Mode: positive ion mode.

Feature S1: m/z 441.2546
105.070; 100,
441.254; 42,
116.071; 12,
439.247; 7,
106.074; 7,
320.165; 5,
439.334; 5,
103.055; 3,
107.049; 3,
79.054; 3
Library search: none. Tentative formulas, best first: C29H33N2O2+ 0.09. By mass alone: 116.071 C5H10NO2+, 105.070 C8H9+. Observed at 787 s.

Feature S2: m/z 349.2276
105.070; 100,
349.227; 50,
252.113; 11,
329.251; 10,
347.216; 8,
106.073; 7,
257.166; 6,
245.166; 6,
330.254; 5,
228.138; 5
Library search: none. No formula scored well. By mass alone: 105.070 C8H9+. Observed at 788 s.

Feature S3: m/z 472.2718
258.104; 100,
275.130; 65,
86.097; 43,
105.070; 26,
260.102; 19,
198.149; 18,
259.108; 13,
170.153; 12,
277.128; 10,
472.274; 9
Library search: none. No formula scored well. By mass alone: 105.070 C8H9+, 86.097 C5H12N+. Often a marker: 86.097 (leucine or isoleucine immonium); isomers are possible. Observed at 802 s.

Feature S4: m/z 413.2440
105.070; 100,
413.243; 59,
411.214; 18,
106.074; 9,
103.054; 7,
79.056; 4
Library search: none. No formula scored well. By mass alone: 105.070 C8H9+, 103.054 C8H7+. Observed at 819 s.

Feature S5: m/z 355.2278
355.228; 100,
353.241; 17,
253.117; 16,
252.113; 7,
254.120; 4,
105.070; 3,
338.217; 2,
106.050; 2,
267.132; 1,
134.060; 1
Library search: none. No formula scored well. By mass alone: 106.050 C3H8NO3+, 105.070 C8H9+. Observed at 820 s.

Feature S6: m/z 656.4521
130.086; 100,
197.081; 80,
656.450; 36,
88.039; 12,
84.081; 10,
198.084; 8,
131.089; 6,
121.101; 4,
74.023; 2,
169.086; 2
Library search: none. No formula scored well. By mass alone: 130.086 C6H12NO2+, 88.039 C3H6NO2+, 84.081 C5H10N+. Observed at 836 s.

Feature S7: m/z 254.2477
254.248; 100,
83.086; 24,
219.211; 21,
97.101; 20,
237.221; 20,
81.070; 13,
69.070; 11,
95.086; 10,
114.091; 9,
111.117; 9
Main product ions: 219.211 C16H27+, 83.086 C6H11+. C16H32NO+; most likely C16H31NO as [M+H]+. No structure assigned. Observed at 850 s.

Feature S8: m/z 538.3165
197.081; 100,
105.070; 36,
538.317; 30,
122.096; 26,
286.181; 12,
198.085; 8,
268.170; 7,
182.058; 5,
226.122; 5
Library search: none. No formula scored well. By mass alone: 122.096 C8H12N+, 105.070 C8H9+. Observed at 853 s.

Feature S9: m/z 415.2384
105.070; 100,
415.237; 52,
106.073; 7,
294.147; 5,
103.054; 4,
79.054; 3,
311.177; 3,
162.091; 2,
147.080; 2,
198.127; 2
Fragment formulas: 294.147 C19H20NO2+, 105.070 C8H9+. Tentative composition C27H31N2O2+. Observed at 874 s.

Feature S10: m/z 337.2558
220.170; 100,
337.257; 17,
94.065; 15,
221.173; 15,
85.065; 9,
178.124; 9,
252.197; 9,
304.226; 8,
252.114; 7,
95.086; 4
Tentative composition C20H34NO3+. What was isolated is the M+1 isotope of that ion. Observed at 877 s.

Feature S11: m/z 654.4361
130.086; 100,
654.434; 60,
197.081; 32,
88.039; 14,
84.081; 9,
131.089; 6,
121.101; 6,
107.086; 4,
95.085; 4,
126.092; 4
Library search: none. Tentative formulas, best first: C39H60NO7+ 0.58. Under C39H60NO7+: assigned ions: 197.081 C10H13O4+, 130.086 C6H12NO2+, 88.039 C3H6NO2+. Observed at 878 s.

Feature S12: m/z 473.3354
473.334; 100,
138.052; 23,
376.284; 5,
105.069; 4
C26H46N2NaO4+; most likely C26H46N2O4 as [M+Na]+. No structure assigned. This ion alone may not settle the call. Observed at 894 s.

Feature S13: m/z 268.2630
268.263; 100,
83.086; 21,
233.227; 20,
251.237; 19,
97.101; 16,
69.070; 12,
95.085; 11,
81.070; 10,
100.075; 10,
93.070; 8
Assigned ions: 251.237 C17H31O+, 233.227 C17H29+, 83.086 C6H11+. Tentatively the lipid FA 17:1 amide (C17H33NO, [M+H]+). Observed at 900 s.

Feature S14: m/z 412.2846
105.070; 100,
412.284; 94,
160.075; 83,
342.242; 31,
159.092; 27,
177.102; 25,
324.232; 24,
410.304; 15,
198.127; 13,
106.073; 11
Fragments: 342.242 C22H32NO2+, 324.232 C22H30NO+, 198.127 C14H16N+, 160.075 C10H10NO+, 105.070 C8H9+. [M+H]+ of C26H37NO3; best candidate, uncertain: Fesoterodine, CC(C)C(=O)Oc1ccc(CO)cc1C(CCN(C(C)C)C(C)C)c1ccccc1. Observed at 905 s.
Possible structures for C26H37NO3 [M+H]+ (probability): Fesoterodine, CC(C)C(=O)Oc1ccc(CO)cc1C(CCN(C(C)C)C(C)C)c1ccccc1 0.65; none of these 0.35

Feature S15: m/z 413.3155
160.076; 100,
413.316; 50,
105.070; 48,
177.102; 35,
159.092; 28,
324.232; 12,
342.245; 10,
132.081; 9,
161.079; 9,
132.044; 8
Assigned ions: 177.102 C10H13N2O+, 160.076 C10H10NO+, 159.092 C10H11N2+, 105.070 C8H9+. C26H41N2O2+; most likely C26H40N2O2 as [M+H]+. No structure assigned. Likely class: Indoles and derivatives. Observed at 910 s.

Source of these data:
Sample origin: Pseudoalteromonas
Mass spectrometer: impact II
Extract: fresh (wet) material
Material: bacterial culture from coral isolate
Tags: microbeMAAST, Burkholderia, Virbrio
Accession: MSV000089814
